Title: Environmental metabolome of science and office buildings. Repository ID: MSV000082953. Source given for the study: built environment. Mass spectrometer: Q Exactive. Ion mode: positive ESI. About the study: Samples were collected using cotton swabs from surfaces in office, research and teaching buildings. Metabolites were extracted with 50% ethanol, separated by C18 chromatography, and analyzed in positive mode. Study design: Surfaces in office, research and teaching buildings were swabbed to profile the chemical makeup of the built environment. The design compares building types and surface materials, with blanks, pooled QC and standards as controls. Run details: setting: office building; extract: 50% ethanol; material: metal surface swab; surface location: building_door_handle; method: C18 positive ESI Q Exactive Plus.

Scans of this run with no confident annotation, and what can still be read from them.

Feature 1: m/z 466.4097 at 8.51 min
57.070 = 85 "C4H9+"; 59.049 = 31 "C3H7O+"; 71.086 = 100 "C5H11+"; 81.070 = 8 "C6H9+"; 83.085 = 8 "C6H11+"; 85.101 = 85 "C6H13+"; 89.060 = 49; 99.117 = 11 "C7H15+"; 117.091 = 12 "C6H13O2+"; 133.086 = 25; 177.112 = 15; 195.123 = 14 "C8H19O5+"; 239.149 = 9 "C10H23O6+"; 449.384 = 19 "C25H53O6+"
Annotation: [M+NH4]+ of C25H52O6; a weak lead is CCCCCCCCCCCCCCCOCCOCCOCCOCCOCCO or something close to it. Likely class: Organooxygen compounds. (p = 0.51).
Structure candidates for C25H52O6 [M+NH4]+, most likely first: CCCCCCCCCCCCCCCOCCOCCOCCOCCOCCO 13% | CCCCCCCCCCCCCOCC(C)OCC(C)OCCOCCOCCO 5% | something else 82%

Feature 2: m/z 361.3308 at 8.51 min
57.070 = 100 "C4H9+"; 59.049 = 34 "C3H7O+"; 71.086 = 89 "C5H11+"; 85.101 = 60 "C6H13+"; 89.060 = 14; 99.117 = 7 "C7H15+"; 117.091 = 8 "C6H13O2+"; 151.096 = 4 "C6H15O4+"
Annotation: [M+H]+ of C21H44O4; a weak lead is 1-[1-(1-dodecoxypropan-2-yloxy)propan-2-yloxy]propan-2-ol, CCCCCCCCCCCCOCC(C)OCC(C)OCC(C)O or something close to it. Likely class: Organooxygen compounds. (p = 0.53).
Structure candidates for C21H44O4 [M+H]+, most likely first: 1-[1-(1-dodecoxypropan-2-yloxy)propan-2-yloxy]propan-2-ol, CCCCCCCCCCCCOCC(C)OCC(C)OCC(C)O 53% | 2-[2-(2-dodecoxypropoxy)propoxy]propan-1-ol, CCCCCCCCCCCCOC(C)COC(C)COC(C)CO 8% | something else 39%

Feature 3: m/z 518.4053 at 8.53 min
57.069 = 12 "C4H9+"; 71.085 = 14 "C5H11+"; 81.069 = 8 "C6H9+"; 83.085 = 11 "C6H11+"; 85.100 = 9 "C6H13+"; 95.085 = 11 "C7H11+"; 97.101 = 22 "C7H13+"; 125.096 = 36 "C8H13O+"; 189.112 = 43 "C9H17O4+"; 227.128 = 69 "C12H19O4+"; 245.138 = 71 "C12H21O5+"; 313.273 = 100 "C19H37O3+"; 314.277 = 11; 483.368 = 52 "C28H51O6+"
Annotation: Ion formula probably C28H56NO7+.

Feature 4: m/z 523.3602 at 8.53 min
57.070 = 13 "C4H9+"; 59.049 = 6 "C3H7O+"; 71.086 = 15 "C5H11+"; 73.028 = 5 "C3H5O2+"; 85.101 = 12 "C6H13+"; 89.060 = 2; 95.085 = 2 "C7H11+"; 117.091 = 2 "C6H13O2+"; 199.206 = 2 "C13H27O+"; 211.094 = 24 "C9H16NaO4+"; 257.247 = 3 "C16H33O2+"; 267.120 = 3 "C12H20NaO5+"; 313.274 = 8 "C19H37O3+"; 523.360 = 100 "C28H52NaO7+ precursor"
Annotation: Ion formula probably C28H52NaO7+.

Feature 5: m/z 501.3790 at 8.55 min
57.070 = 47 "C4H9+"; 71.086 = 49 "C5H11+"; 81.070 = 18 "C6H9+"; 83.085 = 25 "C6H11+"; 85.101 = 32 "C6H13+"; 95.085 = 21 "C7H11+"; 97.101 = 47 "C7H13+"; 125.096 = 62 "C8H13O+"; 189.112 = 70 "C9H17O4+"; 227.128 = 100 "C12H19O4+"; 245.138 = 76 "C12H21O5+"; 313.273 = 99 "C19H37O3+"; 483.368 = 51 "C28H51O6+"; 501.379 = 38 "C28H53O7+ precursor"
Annotation: Ion formula probably C28H53O7+.

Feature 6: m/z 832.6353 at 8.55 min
59.049 = 18 "C3H7O+"; 71.086 = 97 "C5H11+"; 85.101 = 69 "C6H13+"; 87.044 = 18 "C4H7O2+"; 89.060 = 100 "C4H9O2+"; 99.117 = 9 "C7H15+"; 117.091 = 9 "C6H13O2+"; 130.086 = 9; 131.070 = 6 "C6H11O3+"; 133.086 = 73 "C6H13O3+"; 177.112 = 29 "C8H17O4+"; 197.226 = 6 "C14H29+"; 255.268 = 11 "C17H35O+"; 503.306 = 9 "C22H47O12+"
Annotation: [M+NH4]+ of C42H86O14; a weak lead is CCCCCCCCCCCCCCCCOCCOCCOCCOCCOCCOCCOCCOCCOCCOCCOCCOCCOCCO or something close to it. (p = 0.54).
Structure candidates for C42H86O14 [M+NH4]+, most likely first: CCCCCCCCCCCCCCCCOCCOCCOCCOCCOCCOCCOCCOCCOCCOCCOCCOCCOCCO 54% | something else 46%

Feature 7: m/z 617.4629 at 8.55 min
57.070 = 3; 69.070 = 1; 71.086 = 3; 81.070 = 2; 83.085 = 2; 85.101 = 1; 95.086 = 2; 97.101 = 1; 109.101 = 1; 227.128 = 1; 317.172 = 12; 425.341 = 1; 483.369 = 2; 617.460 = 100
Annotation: By mass alone: 109.101 C8H13+, 97.101 C7H13+, 95.086 C7H11+, 85.101 C6H13+, 83.085 C6H11+, 81.070 C6H9+, 71.086 C5H11+, 69.070 C5H9+, 57.070 C4H9+. Formula: undetermined. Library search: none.

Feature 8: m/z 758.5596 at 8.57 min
57.070 = 77 "C4H9+"; 59.049 = 43 "C3H7O+"; 71.086 = 100 "C5H11+"; 73.028 = 26 "C3H5O2+"; 85.101 = 76 "C6H13+"; 87.044 = 12 "C4H7O2+"; 89.060 = 25 "C4H9O2+"; 97.101 = 7 "C7H13+"; 99.117 = 10 "C7H15+"; 103.039 = 17 "C4H7O3+"; 117.091 = 18 "C6H13O2+"; 133.086 = 16 "C6H13O3+"; 199.206 = 8 "C13H27O+"; 257.247 = 16 "C16H33O2+"
Annotation: [M+NH4]+ of C38H76O13; a weak lead is CCCCCCCCCCCCCCCCOCCOCCOCCOCCOCCOCCOCCOCCOCCOCCOCC(=O)O or something close to it. This scan alone may not settle the call. (p = 0.57).
Structure candidates for C38H76O13 [M+NH4]+, most likely first: CCCCCCCCCCCCCCCCOCCOCCOCCOCCOCCOCCOCCOCCOCCOCCOCC(=O)O 57% | something else 43%

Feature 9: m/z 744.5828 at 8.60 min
57.070 = 89 "C4H9+"; 59.049 = 22 "C3H7O+"; 71.086 = 100 "C5H11+"; 85.101 = 71 "C6H13+"; 87.044 = 11 "C4H7O2+"; 89.060 = 82 "C4H9O2+"; 99.117 = 10 "C7H15+"; 117.091 = 9 "C6H13O2+"; 130.086 = 7; 133.086 = 65 "C6H13O3+"; 177.112 = 23 "C8H17O4+"; 255.268 = 12 "C17H35O+"; 415.254 = 11 "C18H39O10+"; 744.590 = 7 "C38H82NO12+ precursor"
Annotation: Likely formula C38H78O12 ([M+NH4]+, ion C38H82NO12+). Likely class: Organooxygen compounds. (p = 0.88).
Structure candidates for C38H78O12 [M+NH4]+, most likely first: CCCCCCCCCCCCOCC(C)OCC(C)OCC(C)OCC(C)OCCOCCOCCOCCOCCOCCOCCO (in silico) 15% | something else 85%

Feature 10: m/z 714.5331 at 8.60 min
57.070 = 85 "C4H9+"; 59.049 = 46 "C3H7O+"; 71.086 = 100 "C5H11+"; 73.028 = 30 "C3H5O2+"; 83.085 = 9 "C6H11+"; 85.101 = 91 "C6H13+"; 87.044 = 13 "C4H7O2+"; 89.060 = 23 "C4H9O2+"; 99.117 = 11 "C7H15+"; 103.039 = 17 "C4H7O3+"; 117.091 = 19 "C6H13O2+"; 133.086 = 14 "C6H13O3+"; 199.206 = 11 "C13H27O+"; 257.247 = 18 "C16H33O2+"
Annotation: Likely formula C36H72O12 ([M+NH4]+, ion C36H76NO12+). This scan alone may not settle the call. (p = 0.73).
Structure candidates for C36H72O12 [M+NH4]+, most likely first: CCCCCCCCCCCCCCCCOCCOCCOCCOCCOCCOCCOCCOCCOCCOCC(=O)O 37% | something else 63%

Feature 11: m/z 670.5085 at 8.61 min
57.070 = 80 "C4H9+"; 59.049 = 40 "C3H7O+"; 71.086 = 100 "C5H11+"; 73.028 = 11 "C3H5O2+"; 85.101 = 53 "C6H13+"; 87.044 = 23 "C4H7O2+"; 89.060 = 40 "C4H9O2+"; 99.117 = 9 "C7H15+"; 103.039 = 30 "C4H7O3+"; 117.091 = 14 "C6H13O2+"; 133.086 = 15 "C6H13O3+"; 229.216 = 9 "C14H29O2+"; 257.247 = 8 "C16H33O2+"; 311.294 = 9 "C20H39O2+"
Annotation: Ion formula probably C34H72NO11+. This scan alone may not settle the call. (p = 0.78)

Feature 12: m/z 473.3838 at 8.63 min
55.055 = 25 "C4H7+"; 57.070 = 45 "C4H9+"; 71.086 = 42 "C5H11+"; 81.070 = 27 "C6H9+"; 83.085 = 34 "C6H11+"; 85.101 = 26 "C6H13+"; 95.085 = 38 "C7H11+"; 97.101 = 57 "C7H13+"; 109.101 = 23 "C8H13+"; 125.096 = 47 "C8H13O+"; 217.143 = 73 "C11H21O4+"; 239.237 = 30 "C16H31O+"; 313.273 = 100 "C19H37O3+"; 455.373 = 82 "C27H51O5+"
Annotation: Ion formula probably C27H53O6+.

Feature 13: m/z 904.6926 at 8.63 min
71.086 = 9 "C5H11+"; 85.101 = 5 "C6H13+"; 87.044 = 8 "C4H7O2+"; 89.060 = 5 "C4H9O2+"; 100.076 = 6; 101.096 = 12 "C6H13O+"; 115.075 = 5 "C6H11O2+"; 115.112 = 70 "C7H15O+"; 117.091 = 35 "C6H13O2+"; 156.138 = 5 "C9H18NO+"; 173.153 = 100 "C10H21O2+"; 174.157 = 5; 175.133 = 7 "C9H19O3+"; 231.195 = 12 "C13H27O3+"
Annotation: Ion formula probably C46H98NO15+. Likely class: Organooxygen compounds. (p = 0.66).
Structure candidates for C46H94O15 [M+NH4]+, most likely first: CCCCOCC(C)OCC(C)OCC(C)OCC(C)OCC(C)OCC(C)OCC(C)OCC(C)OCC(C)OCC(C)OCC(C)OCC(C)OCC(C)OCC(C)O 43% | CCCCOC(C)COC(C)COC(C)COC(C)COC(C)COC(C)COC(C)COC(C)COC(C)COC(C)COC(C)COC(C)COC(C)COC(C)CO 9% | something else 48%

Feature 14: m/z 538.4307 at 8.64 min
57.070 = 94 "C4H9+"; 59.049 = 32 "C3H7O+"; 71.086 = 100 "C5H11+"; 81.070 = 13 "C6H9+"; 83.086 = 10 "C6H11+"; 85.101 = 74 "C6H13+"; 87.044 = 80 "C4H7O2+"; 89.060 = 15; 95.085 = 11 "C7H11+"; 99.117 = 9 "C7H15+"; 101.060 = 10 "C5H9O2+"; 103.039 = 17 "C4H7O3+"; 117.091 = 10 "C6H13O2+"; 133.101 = 9 "C10H13+"
Annotation: Likely formula C28H56O8 ([M+NH4]+, ion C28H60NO8+). This ion alone may not settle the call. (p = 0.77)

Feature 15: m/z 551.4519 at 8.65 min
57.070 = 100 "C4H9+"; 59.049 = 54 "C3H7O+"; 71.086 = 96 "C5H11+"; 85.101 = 72 "C6H13+"; 89.060 = 20; 97.101 = 6 "C7H13+"; 99.117 = 11 "C7H15+"; 103.075 = 7 "C5H11O2+"; 117.091 = 17 "C6H13O2+"; 133.086 = 15; 227.237 = 7 "C15H31O+"; 285.278 = 9 "C18H37O2+"; 297.279 = 6 "C19H37O2+"; 477.245 = 6
Annotation: Ion formula probably C30H63O8+. Likely class: Organooxygen compounds. This scan alone may not settle the call. (p = 0.72).
Structure candidates for C30H62O8 [M+H]+, most likely first: CCCCCCCCCCCCCOCC(C)OCC(C)OCC(C)OCCOCCOCCOCCO 15% | CCCCCCCCCCCCOCC(C)OCC(C)OCC(C)OCC(C)OCCOCCOCCO 9% | CCCCCCCCCCCCCCOCC(C)OCC(C)OCCOCCOCCOCCOCCO 6% | CCCCCCCCCCCCCCCOCC(C)OCCOCCOCCOCCOCCOCCO 3% | CCCCCCCCCCCCCCCCOCCOCCOCCOCCOCCOCCOCCO 3% | something else 64%

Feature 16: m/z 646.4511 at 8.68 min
57.070 = 20 "C4H9+"; 83.085 = 19 "C6H11+"; 97.101 = 22 "C7H13+"; 125.096 = 33 "C8H13O+"; 185.081 = 33 "C9H13O4+"; 189.112 = 33 "C9H17O4+"; 213.112 = 27 "C11H17O4+"; 227.128 = 100 "C12H19O4+"; 313.274 = 18 "C19H37O3+"; 355.175 = 21 "C18H27O7+"; 373.185 = 36 "C18H29O8+"; 441.320 = 27 "C25H45O6+"; 483.368 = 69 "C28H51O6+"; 646.445 = 32 "C34H64NO10+ precursor"
Annotation: Ion formula probably C34H64NO10+.

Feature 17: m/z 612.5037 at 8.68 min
57.070 = 88 "C4H9+"; 59.049 = 25 "C3H7O+"; 71.086 = 100 "C5H11+"; 85.101 = 72 "C6H13+"; 89.060 = 60; 99.117 = 12 "C7H15+"; 117.091 = 8 "C6H13O2+"; 133.086 = 43; 177.112 = 20; 197.226 = 8 "C14H29+"; 255.268 = 15 "C17H35O+"; 283.175 = 16 "C12H27O7+"; 313.310 = 7 "C20H41O2+"; 341.217 = 7 "C15H33O8+"
Annotation: [M+NH4]+ of C32H66O9; a weak lead is CCCCCCCCCCCCOCC(C)OCC(C)OCC(C)OCC(C)OCCOCCOCCOCCO or something close to it. Likely class: Organooxygen compounds. (p = 0.57).
Structure candidates for C32H66O9 [M+NH4]+, most likely first: CCCCCCCCCCCCOCC(C)OCC(C)OCC(C)OCC(C)OCCOCCOCCOCCO 57% | something else 43%

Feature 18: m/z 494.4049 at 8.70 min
57.070 = 83 "C4H9+"; 59.049 = 30 "C3H7O+"; 71.086 = 87 "C5H11+"; 81.070 = 9 "C6H9+"; 85.101 = 64 "C6H13+"; 87.044 = 100 "C4H7O2+"; 89.060 = 13; 95.085 = 9 "C7H11+"; 99.117 = 10 "C7H15+"; 103.039 = 10 "C4H7O3+"; 109.101 = 8 "C8H13+"; 117.091 = 9 "C6H13O2+"; 133.086 = 7; 227.237 = 8 "C15H31O+"
Annotation: Likely formula C26H52O7 ([M+NH4]+, ion C26H56NO7+). (p = 0.88).
Structure candidates for C26H52O7 [M+NH4]+, most likely first: CCCCCCCCCCCCCCCCOCCOCCOCCOCCOCC(=O)O 15% | something else 85%

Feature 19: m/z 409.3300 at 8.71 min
57.070 = 90 "C4H9+"; 71.086 = 100 "C5H11+"; 81.070 = 31 "C6H9+"; 85.101 = 57 "C6H13+"; 95.049 = 52 "C6H7O+"; 95.085 = 29 "C7H11+"; 109.101 = 26 "C8H13+"; 111.080 = 62 "C7H11O+"; 135.080 = 35 "C9H11O+"; 151.075 = 30 "C9H11O2+"; 153.091 = 66 "C9H13O2+"; 165.091 = 31 "C10H13O2+"; 177.091 = 24 "C11H13O2+"; 257.044 = 22
Annotation: Ion formula probably C25H45O4+. This ion alone may not settle the call. (p = 0.59)

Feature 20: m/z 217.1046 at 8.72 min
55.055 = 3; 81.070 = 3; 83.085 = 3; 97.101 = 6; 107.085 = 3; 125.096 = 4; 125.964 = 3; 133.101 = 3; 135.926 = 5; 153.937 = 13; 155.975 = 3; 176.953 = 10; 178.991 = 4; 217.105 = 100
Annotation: Ion formula probably C8H18NaO5+.

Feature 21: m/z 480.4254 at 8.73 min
57.070 = 100 "C4H9+"; 59.049 = 57 "C3H7O+"; 71.086 = 98 "C5H11+"; 85.101 = 75 "C6H13+"; 89.060 = 11; 97.101 = 8 "C7H13+"; 99.117 = 12 "C7H15+"; 103.075 = 10 "C5H11O2+"; 113.132 = 7 "C8H17+"; 117.091 = 19 "C6H13O2+"; 133.086 = 9; 227.237 = 17 "C15H31O+"; 285.279 = 17; 463.399 = 10 "C26H55O6+"
Annotation: [M+NH4]+ of C26H54O6; a weak lead is CCCCCCCCCCCCCOCC(C)OCC(C)OCC(C)OCCOCCO or something close to it. Likely class: Organooxygen compounds. (p = 0.51).
Structure candidates for C26H54O6 [M+NH4]+, most likely first: CCCCCCCCCCCCCOCC(C)OCC(C)OCC(C)OCCOCCO 35% | CCCCCCCCCCCCCCOCC(C)OCC(C)OCCOCCOCCO 5% | something else 60%

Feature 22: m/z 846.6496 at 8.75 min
59.049 = 41 "C3H7O+"; 71.086 = 100 "C5H11+"; 85.101 = 73 "C6H13+"; 87.044 = 8 "C4H7O2+"; 89.060 = 33 "C4H9O2+"; 99.117 = 13 "C7H15+"; 113.132 = 8 "C8H17+"; 117.091 = 19 "C6H13O2+"; 133.086 = 24 "C6H13O3+"; 169.195 = 10 "C12H25+"; 177.112 = 11 "C8H17O4+"; 227.237 = 21 "C15H31O+"; 285.279 = 27 "C18H37O2+"; 371.227 = 8 "C16H35O9+"
Annotation: Likely formula C43H88O14 ([M+NH4]+, ion C43H92NO14+). Likely class: Organooxygen compounds. (p = 0.82).
Structure candidates for C43H88O14 [M+NH4]+, most likely first: CCCCCCCCCCCCOCC(C)OCC(C)OCC(C)OCC(C)OCC(C)OCCOCCOCCOCCOCCOCCOCCOCCO (in silico) 14% | something else 86%

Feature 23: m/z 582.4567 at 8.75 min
57.070 = 74 "C4H9+"; 59.049 = 51 "C3H7O+"; 71.086 = 100 "C5H11+"; 73.028 = 30 "C3H5O2+"; 85.101 = 75 "C6H13+"; 87.044 = 14 "C4H7O2+"; 89.060 = 8 "C4H9O2+"; 99.117 = 9 "C7H15+"; 101.096 = 8 "C6H13O+"; 117.091 = 16 "C6H13O2+"; 141.164 = 6 "C10H21+"; 199.206 = 14 "C13H27O+"; 257.248 = 20 "C16H33O2+"; 582.456 = 11 "C30H64NO9+ precursor"
Annotation: Likely formula C30H60O9 ([M+NH4]+, ion C30H64NO9+). (p = 0.75)

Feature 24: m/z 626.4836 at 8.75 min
57.070 = 96 "C4H9+"; 59.049 = 37 "C3H7O+"; 71.086 = 100 "C5H11+"; 73.028 = 45 "C3H5O2+"; 85.101 = 78 "C6H13+"; 89.060 = 11 "C4H9O2+"; 97.101 = 8 "C7H13+"; 99.117 = 12 "C7H15+"; 117.091 = 14 "C6H13O2+"; 133.086 = 9 "C6H13O3+"; 169.195 = 8 "C12H25+"; 227.237 = 16 "C15H31O+"; 285.279 = 15 "C18H37O2+"; 626.482 = 11 "C32H68NO10+ precursor"
Annotation: Likely formula C32H64O10 ([M+NH4]+, ion C32H68NO10+). (p = 0.86)

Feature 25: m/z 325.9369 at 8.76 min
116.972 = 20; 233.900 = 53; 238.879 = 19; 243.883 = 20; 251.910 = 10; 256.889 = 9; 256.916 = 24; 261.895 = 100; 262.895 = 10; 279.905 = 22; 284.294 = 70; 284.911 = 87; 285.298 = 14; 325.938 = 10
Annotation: Likely inorganic or metal-containing ion. (p = 0.80)

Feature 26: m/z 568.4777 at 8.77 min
57.070 = 91 "C4H9+"; 59.049 = 22 "C3H7O+"; 71.086 = 100 "C5H11+"; 85.101 = 77 "C6H13+"; 89.060 = 84; 97.101 = 8 "C7H13+"; 99.117 = 12 "C7H15+"; 117.091 = 10 "C6H13O2+"; 133.086 = 65; 177.112 = 16; 239.149 = 17 "C10H23O6+"; 255.268 = 14 "C17H35O+"; 313.310 = 9; 551.452 = 12 "C30H63O8+"
Annotation: Likely formula C30H62O8 ([M+NH4]+, ion C30H66NO8+). Likely class: Organooxygen compounds. (p = 0.94).
Structure candidates for C30H62O8 [M+NH4]+, most likely first: CCCCCCCCCCCCCOCC(C)OCC(C)OCC(C)OCCOCCOCCOCCO 20% | CCCCCCCCCCCCCOCCOCCOCCOCCOCCOCCOCCOC(C)C 5% | something else 75%

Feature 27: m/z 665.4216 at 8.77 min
57.070 = 3 "C4H9+"; 59.049 = 14 "C3H7O+"; 71.086 = 3 "C5H11+"; 117.091 = 4 "C6H13O2+"; 183.063 = 4 "C7H12NaO4+"; 197.078 = 4 "C8H14NaO4+"; 211.094 = 4 "C9H16NaO4+"; 227.127 = 3 "C12H19O4+"; 311.294 = 3 "C20H39O2+"; 409.183 = 9 "C19H30NaO8+"; 477.317 = 5 "C26H46NaO6+"; 491.334 = 6 "C27H48NaO6+"; 505.349 = 6 "C28H50NaO6+"; 665.422 = 100 "C35H62NaO10+ precursor"
Annotation: Ion formula probably C35H62NaO10+.

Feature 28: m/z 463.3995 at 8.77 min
57.070 = 90 "C4H9+"; 59.049 = 38 "C3H7O+"; 71.086 = 100 "C5H11+"; 83.085 = 5 "C6H11+"; 85.101 = 72 "C6H13+"; 89.060 = 24; 97.101 = 6 "C7H13+"; 99.117 = 10 "C7H15+"; 103.075 = 5 "C5H11O2+"; 113.132 = 6 "C8H17+"; 117.091 = 11 "C6H13O2+"; 133.086 = 16; 149.023 = 5; 151.096 = 5 "C6H15O4+"
Annotation: Ion formula probably C26H55O6+. (p = 0.56).
Structure candidates for C26H54O6 [M+H]+, most likely first: CCCCCCCCCCCCCOCC(C)OCC(C)OCC(C)OCCOCCO 40% | something else 60%

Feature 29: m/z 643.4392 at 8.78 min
57.070 = 36 "C4H9+"; 71.086 = 40 "C5H11+"; 83.085 = 52 "C6H11+"; 125.096 = 47 "C8H13O+"; 143.070 = 46 "C7H11O3+"; 175.097 = 39 "C8H15O4+"; 189.112 = 45 "C9H17O4+"; 199.097 = 35 "C10H15O4+"; 213.112 = 57 "C11H17O4+"; 227.128 = 100 "C12H19O4+"; 317.172 = 34; 369.190 = 43 "C19H29O7+"; 387.201 = 42 "C19H31O8+"; 625.430 = 32 "C35H61O9+"
Annotation: Ion formula probably C35H63O10+.
